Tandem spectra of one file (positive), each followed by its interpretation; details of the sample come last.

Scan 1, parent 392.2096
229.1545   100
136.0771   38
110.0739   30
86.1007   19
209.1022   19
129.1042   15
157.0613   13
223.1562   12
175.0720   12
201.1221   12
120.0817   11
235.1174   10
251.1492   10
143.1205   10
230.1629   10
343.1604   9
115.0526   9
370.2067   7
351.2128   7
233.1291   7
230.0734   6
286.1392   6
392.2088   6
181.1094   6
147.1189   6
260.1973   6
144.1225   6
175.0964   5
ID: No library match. No formula scored well. Low-mass fragments fit 157.0613 C6H9N2O3+, 120.0817 C8H10N+. Observed at 3.2 min.

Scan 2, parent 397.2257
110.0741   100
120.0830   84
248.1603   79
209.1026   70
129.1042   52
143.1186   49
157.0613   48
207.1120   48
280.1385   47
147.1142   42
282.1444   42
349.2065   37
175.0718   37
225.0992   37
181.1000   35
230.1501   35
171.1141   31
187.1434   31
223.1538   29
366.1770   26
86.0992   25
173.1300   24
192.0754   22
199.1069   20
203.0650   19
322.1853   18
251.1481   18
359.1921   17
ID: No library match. No formula scored well. Low-mass fragments fit 157.0613 C6H9N2O3+, 143.1186 C7H15N2O+. Observed at 3.2 min.

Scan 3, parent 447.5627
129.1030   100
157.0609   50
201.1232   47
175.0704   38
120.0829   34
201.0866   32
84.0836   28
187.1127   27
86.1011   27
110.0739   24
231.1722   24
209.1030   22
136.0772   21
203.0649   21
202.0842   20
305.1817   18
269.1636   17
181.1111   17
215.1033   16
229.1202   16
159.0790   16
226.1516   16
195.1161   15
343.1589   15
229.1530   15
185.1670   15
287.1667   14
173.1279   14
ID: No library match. No formula scored well. Low-mass fragments fit 157.0609 C6H9N2O3+, 129.1030 C6H13N2O+. Observed at 3.3 min.

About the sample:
Organism: Homo sapiens
Acquired on: maXis
Clinical group: cystic fibrosis
Method: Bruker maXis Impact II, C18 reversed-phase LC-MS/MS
Material: sputum
Extract: ethyl acetate and methanol
Project: Longitudinal CF Sputum Samples
MassIVE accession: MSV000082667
